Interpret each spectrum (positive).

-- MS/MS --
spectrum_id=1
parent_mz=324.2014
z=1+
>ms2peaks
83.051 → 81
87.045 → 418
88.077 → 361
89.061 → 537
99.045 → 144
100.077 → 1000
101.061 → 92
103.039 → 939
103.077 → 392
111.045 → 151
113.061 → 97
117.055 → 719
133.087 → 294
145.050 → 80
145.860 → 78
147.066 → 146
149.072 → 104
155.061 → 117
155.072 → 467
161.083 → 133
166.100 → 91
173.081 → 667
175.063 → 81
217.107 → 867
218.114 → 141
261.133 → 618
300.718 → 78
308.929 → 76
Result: Composition C14H30NO7+; not identified further. RT = 2.1 min.
Peak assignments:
m/z 99.045 C5H7O2+
m/z 101.061 C5H9O2+
m/z 103.039 C4H7O3+
m/z 111.045 C6H7O2+
m/z 113.061 C6H9O2+
m/z 117.055 C5H9O3+
m/z 145.050 C6H9O4+
m/z 147.066 C6H11O4+
m/z 161.083 C10H11NO+•
m/z 173.081 C8H13O4+
m/z 261.133 C12H21O6+ loss of C2H9NO

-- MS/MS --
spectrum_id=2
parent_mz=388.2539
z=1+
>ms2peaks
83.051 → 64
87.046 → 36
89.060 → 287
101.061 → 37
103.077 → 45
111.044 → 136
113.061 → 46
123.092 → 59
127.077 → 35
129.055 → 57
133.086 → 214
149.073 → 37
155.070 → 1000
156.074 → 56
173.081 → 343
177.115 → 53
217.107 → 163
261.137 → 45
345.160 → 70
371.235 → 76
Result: Tentatively Octaethylene glycol, OCCOCCOCCOCCOCCOCCOCCOCCO (C16H34O9, [M+NH4]+). Class: Organooxygen compounds. RT = 2.1 min.
Peak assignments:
m/z 89.060 C4H9O2+
m/z 111.044 C6H7O2+
m/z 129.055 C6H9O3+
m/z 173.081 C8H13O4+
Candidates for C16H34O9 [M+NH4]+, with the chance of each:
Octaethylene glycol, OCCOCCOCCOCCOCCOCCOCCOCCO, p=52%
other, p=48%

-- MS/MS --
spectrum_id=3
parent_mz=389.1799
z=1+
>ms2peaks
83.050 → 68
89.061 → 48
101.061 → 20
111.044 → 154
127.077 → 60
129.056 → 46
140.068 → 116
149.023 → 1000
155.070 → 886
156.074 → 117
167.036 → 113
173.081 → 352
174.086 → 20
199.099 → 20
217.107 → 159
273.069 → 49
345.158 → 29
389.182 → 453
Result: Tentatively 1,4,7,14,17-pentaoxacyclotricosane-8,13,18,23-tetrone, O=C1CCCCC(=O)OCCOC(=O)CCCCC(=O)OCCOCCO1 (C18H28O9, [M+H]+). RT = 1.9 min.
Peak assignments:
m/z 83.050 C5H7O+
m/z 111.044 C6H7O2+
m/z 149.023 C8H5O3+
m/z 173.081 C8H13O4+
m/z 217.107 C10H17O5+
m/z 389.182 C18H29O9+ precursor
Candidates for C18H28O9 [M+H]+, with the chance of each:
1,4,7,14,17-pentaoxacyclotricosane-8,13,18,23-tetrone, O=C1CCCCC(=O)OCCOC(=O)CCCCC(=O)OCCOCCO1, p=64%
other, p=36%

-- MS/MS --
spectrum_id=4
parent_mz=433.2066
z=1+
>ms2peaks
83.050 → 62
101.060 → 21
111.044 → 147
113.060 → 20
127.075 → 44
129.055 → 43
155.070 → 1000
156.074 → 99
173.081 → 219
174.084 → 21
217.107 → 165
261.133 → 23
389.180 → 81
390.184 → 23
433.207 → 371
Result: Tentatively 1,4,7,14,17,20-hexaoxacyclohexacosane-8,13,21,26-tetrone, O=C1CCCCC(=O)OCCOCCOC(=O)CCCCC(=O)OCCOCCO1 (C20H32O10, [M+H]+). Class: Carboxylic acids and derivatives. RT = 2.1 min.
Peak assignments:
m/z 83.050 C5H7O+
m/z 111.044 C6H7O2+
m/z 127.075 C7H11O2+
m/z 129.055 C6H9O3+
m/z 173.081 C8H13O4+
m/z 217.107 C10H17O5+
m/z 389.180 C18H29O9+ loss of C2H4O
m/z 433.207 C20H33O10+ precursor
Candidates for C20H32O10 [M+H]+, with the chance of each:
1,4,7,14,17,20-hexaoxacyclohexacosane-8,13,21,26-tetrone, O=C1CCCCC(=O)OCCOCCOC(=O)CCCCC(=O)OCCOCCO1, p=67%
other, p=33%

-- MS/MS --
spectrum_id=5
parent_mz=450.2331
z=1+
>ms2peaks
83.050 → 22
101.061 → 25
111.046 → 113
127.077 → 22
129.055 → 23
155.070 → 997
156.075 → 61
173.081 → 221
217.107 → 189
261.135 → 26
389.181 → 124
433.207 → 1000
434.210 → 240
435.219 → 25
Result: [M+NH4]+ of C20H32O10, probably 1,4,7,14,17,20-hexaoxacyclohexacosane-8,13,21,26-tetrone, O=C1CCCCC(=O)OCCOCCOC(=O)CCCCC(=O)OCCOCCO1. Class: Carboxylic acids and derivatives. RT = 2.1 min.
Peak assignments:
m/z 173.081 C8H13O4+
m/z 217.107 C10H17O5+
m/z 389.181 C18H29O9+ loss of C2H7NO
m/z 433.207 C20H33O10+ loss of NH3
Candidates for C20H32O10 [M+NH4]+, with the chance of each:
1,4,7,14,17,20-hexaoxacyclohexacosane-8,13,21,26-tetrone, O=C1CCCCC(=O)OCCOCCOC(=O)CCCCC(=O)OCCOCCO1, p=74%
other, p=26%

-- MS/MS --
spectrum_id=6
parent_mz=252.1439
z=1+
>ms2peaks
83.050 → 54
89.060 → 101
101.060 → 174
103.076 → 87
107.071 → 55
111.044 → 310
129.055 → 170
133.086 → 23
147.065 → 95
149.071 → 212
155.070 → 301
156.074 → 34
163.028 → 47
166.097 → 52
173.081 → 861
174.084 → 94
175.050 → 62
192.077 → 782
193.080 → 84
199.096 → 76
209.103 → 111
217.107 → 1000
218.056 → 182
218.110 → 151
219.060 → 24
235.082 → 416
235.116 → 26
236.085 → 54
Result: [M+NH4]+ of C10H18O6; a weak lead is 6-[2-(2-hydroxyethoxy)ethoxy]-6-oxohexanoic acid, O=C(O)CCCCC(=O)OCCOCCO or something close to it. RT = 2.0 min.
Peak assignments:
m/z 83.050 C5H7O+
m/z 89.060 C4H9O2+
m/z 101.060 C5H9O2+
m/z 103.076 C5H11O2+
m/z 107.071 C4H11O3+
m/z 111.044 C6H7O2+
m/z 129.055 C6H9O3+
m/z 147.065 C6H11O4+
m/z 173.081 C8H13O4+ loss of C2H9NO2
m/z 199.096 C10H15O4+ loss of 2 H2O + NH3
m/z 209.103 C8H17O6+ loss of C2H5N
m/z 217.107 C10H17O5+ loss of H2O + NH3
Candidates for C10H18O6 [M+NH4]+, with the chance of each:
6-[2-(2-hydroxyethoxy)ethoxy]-6-oxohexanoic acid, O=C(O)CCCCC(=O)OCCOCCO, p=41%
bis(2-hydroxyethyl) hexanedioate, O=C(CCCCC(=O)OCCO)OCCO, p=22%
bis(2-hydroxyethyl) 3-methylpentanedioate, CC(CC(=O)OCCO)CC(=O)OCCO, p=4%
other, p=33%

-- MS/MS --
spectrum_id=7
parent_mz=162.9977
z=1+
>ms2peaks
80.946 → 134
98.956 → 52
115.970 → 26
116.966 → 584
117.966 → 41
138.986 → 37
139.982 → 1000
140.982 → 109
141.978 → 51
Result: Likely inorganic or metal-containing ion. RT = 2.2 min

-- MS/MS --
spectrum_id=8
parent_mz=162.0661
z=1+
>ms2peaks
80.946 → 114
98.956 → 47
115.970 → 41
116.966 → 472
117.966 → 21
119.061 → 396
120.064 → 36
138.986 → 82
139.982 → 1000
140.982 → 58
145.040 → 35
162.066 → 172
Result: Likely formula C8H7N3O ([M+H]+, ion C8H8N3O+). Much of the strong signal is not assigned to this ion. RT = 2.0 min

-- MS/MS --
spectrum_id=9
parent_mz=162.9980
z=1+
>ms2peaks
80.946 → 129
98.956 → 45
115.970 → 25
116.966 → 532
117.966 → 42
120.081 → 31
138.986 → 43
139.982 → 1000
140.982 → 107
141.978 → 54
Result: Likely inorganic or metal-containing ion. RT = 2.1 min

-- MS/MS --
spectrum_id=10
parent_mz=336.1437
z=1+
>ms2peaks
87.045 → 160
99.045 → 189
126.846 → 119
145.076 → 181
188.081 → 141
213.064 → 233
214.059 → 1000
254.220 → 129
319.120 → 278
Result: By mass alone: 145.076 C9H9N2+, 99.045 C5H7O2+, 87.045 C4H7O2+. RT = 2.0 min

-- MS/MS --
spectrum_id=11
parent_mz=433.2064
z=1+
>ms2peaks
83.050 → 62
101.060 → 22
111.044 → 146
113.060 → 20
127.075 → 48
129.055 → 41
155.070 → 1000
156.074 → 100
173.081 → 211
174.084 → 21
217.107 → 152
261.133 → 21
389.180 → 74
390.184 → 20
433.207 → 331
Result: Tentatively 1,4,7,14,17,20-hexaoxacyclohexacosane-8,13,21,26-tetrone, O=C1CCCCC(=O)OCCOCCOC(=O)CCCCC(=O)OCCOCCO1 (C20H32O10, [M+H]+). Class: Carboxylic acids and derivatives. RT = 1.9 min.
Peak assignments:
m/z 83.050 C5H7O+
m/z 111.044 C6H7O2+
m/z 127.075 C7H11O2+
m/z 129.055 C6H9O3+
m/z 173.081 C8H13O4+
m/z 217.107 C10H17O5+
m/z 389.180 C18H29O9+ loss of C2H4O
m/z 433.207 C20H33O10+ precursor
Candidates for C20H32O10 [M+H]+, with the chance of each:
1,4,7,14,17,20-hexaoxacyclohexacosane-8,13,21,26-tetrone, O=C1CCCCC(=O)OCCOCCOC(=O)CCCCC(=O)OCCOCCO1, p=67%
other, p=33%

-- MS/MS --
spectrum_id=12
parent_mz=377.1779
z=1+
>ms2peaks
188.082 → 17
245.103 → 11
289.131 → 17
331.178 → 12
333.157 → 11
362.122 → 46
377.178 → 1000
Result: Composition C15H30NaO9+; not identified further. This ion alone may not settle the call. RT = 2.2 min

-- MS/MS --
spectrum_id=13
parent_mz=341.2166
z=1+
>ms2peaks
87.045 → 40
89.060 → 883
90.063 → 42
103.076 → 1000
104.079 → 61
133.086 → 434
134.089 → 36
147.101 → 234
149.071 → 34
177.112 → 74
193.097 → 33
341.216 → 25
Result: [M+H]+ of C15H32O8; a weak lead is COCCOCCOCCOCCOCCOCCOCCO or something close to it. Class: Organooxygen compounds. RT = 2.2 min.
Peak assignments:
m/z 87.045 C4H7O2+
m/z 89.060 C4H9O2+
m/z 103.076 C5H11O2+
m/z 147.101 C7H15O3+
m/z 177.112 C8H17O4+
m/z 341.216 C15H33O8+ precursor
Candidates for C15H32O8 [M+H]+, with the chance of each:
COCCOCCOCCOCCOCCOCCOCCO, p=41%
other, p=59%

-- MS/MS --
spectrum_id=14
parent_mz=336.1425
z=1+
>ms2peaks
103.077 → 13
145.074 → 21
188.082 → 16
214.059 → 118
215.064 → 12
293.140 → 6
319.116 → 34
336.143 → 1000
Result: Best ion formula, uncertain: C16H19N5NaO2+. This ion alone may not settle the call. RT = 2.2 min.
Peak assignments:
m/z 145.074 C7H10N2Na+
m/z 188.082 C10H10N3O+
m/z 214.059 C9H9N3NaO2+
m/z 293.140 C15H18N4NaO+ loss of HNCO
m/z 319.116 C16H16N4NaO2+ loss of NH3
m/z 336.143 C16H19N5NaO2+ precursor

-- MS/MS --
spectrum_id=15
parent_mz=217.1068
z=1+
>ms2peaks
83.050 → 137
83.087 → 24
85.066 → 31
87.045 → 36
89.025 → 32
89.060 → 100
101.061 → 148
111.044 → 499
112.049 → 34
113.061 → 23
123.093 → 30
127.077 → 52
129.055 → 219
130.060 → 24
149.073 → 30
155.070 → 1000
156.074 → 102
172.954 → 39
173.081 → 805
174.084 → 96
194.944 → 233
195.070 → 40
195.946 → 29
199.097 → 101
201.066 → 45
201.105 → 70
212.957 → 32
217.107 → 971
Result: Tentatively Lactone G (AA-DEG), O=C1CCCCC(=O)OCCOCCO1 (C10H16O5, [M+H]+). RT = 2.1 min.
Peak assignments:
m/z 83.050 C5H7O+
m/z 89.060 C4H9O2+
m/z 111.044 C6H7O2+
m/z 129.055 C6H9O3+ loss of C4H8O2
m/z 173.081 C8H13O4+ loss of C2H4O
m/z 199.097 C10H15O4+ loss of H2O
m/z 217.107 C10H17O5+ precursor
Candidates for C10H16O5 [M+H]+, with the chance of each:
Lactone G (AA-DEG), O=C1CCCCC(=O)OCCOCCO1, p=62%
other, p=38%

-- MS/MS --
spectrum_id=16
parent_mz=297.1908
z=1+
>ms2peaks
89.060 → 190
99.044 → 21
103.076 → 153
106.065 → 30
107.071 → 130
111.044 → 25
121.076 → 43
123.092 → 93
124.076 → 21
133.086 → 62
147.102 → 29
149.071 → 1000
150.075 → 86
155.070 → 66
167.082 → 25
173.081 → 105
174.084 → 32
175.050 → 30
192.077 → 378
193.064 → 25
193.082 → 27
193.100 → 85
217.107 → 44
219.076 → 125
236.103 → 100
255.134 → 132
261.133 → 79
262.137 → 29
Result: Composition C13H29O7+; not identified further. This scan alone may not settle the call. Much of the strong signal is not assigned to this ion. RT = 2.1 min

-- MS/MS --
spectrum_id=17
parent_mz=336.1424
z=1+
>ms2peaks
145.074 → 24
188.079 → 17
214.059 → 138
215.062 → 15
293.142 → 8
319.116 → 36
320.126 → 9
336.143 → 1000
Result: Likely formula C16H19N5O2 ([M+Na]+, ion C16H19N5NaO2+). RT = 2.1 min.
Peak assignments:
m/z 145.074 C7H10N2Na+
m/z 188.079 C8H11N3NaO+
m/z 214.059 C9H9N3NaO2+
m/z 319.116 C16H16N4NaO2+ loss of NH3
m/z 336.143 C16H19N5NaO2+ precursor

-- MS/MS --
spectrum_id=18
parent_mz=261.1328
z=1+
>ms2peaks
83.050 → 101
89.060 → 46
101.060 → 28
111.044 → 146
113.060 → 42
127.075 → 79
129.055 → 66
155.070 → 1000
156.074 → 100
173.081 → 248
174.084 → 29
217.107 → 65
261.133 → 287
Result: Reads as magnesium adduct ion (MgC12H19N3O2+). RT = 2.0 min

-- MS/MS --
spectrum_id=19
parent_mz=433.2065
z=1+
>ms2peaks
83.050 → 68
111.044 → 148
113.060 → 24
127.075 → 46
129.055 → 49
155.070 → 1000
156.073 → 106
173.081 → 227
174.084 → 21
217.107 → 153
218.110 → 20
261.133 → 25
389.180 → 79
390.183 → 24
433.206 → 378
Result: Tentatively 1,4,7,14,17,20-hexaoxacyclohexacosane-8,13,21,26-tetrone, O=C1CCCCC(=O)OCCOCCOC(=O)CCCCC(=O)OCCOCCO1 (C20H32O10, [M+H]+). Class: Carboxylic acids and derivatives. RT = 2.0 min.
Peak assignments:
m/z 83.050 C5H7O+
m/z 111.044 C6H7O2+
m/z 127.075 C7H11O2+
m/z 129.055 C6H9O3+
m/z 173.081 C8H13O4+
m/z 217.107 C10H17O5+
m/z 389.180 C18H29O9+ loss of C2H4O
m/z 433.206 C20H33O10+ precursor
Candidates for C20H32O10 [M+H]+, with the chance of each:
1,4,7,14,17,20-hexaoxacyclohexacosane-8,13,21,26-tetrone, O=C1CCCCC(=O)OCCOCCOC(=O)CCCCC(=O)OCCOCCO1, p=67%
other, p=33%

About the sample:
Sample origin: Homo sapiens
Acquired on: Q Exactive
Preparation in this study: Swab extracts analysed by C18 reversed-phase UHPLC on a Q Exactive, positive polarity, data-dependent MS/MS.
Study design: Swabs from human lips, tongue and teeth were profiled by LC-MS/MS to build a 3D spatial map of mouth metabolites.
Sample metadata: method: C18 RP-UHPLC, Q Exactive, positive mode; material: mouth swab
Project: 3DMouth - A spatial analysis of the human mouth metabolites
Tags: Human, Swab, Mouth, Teeth
MassIVE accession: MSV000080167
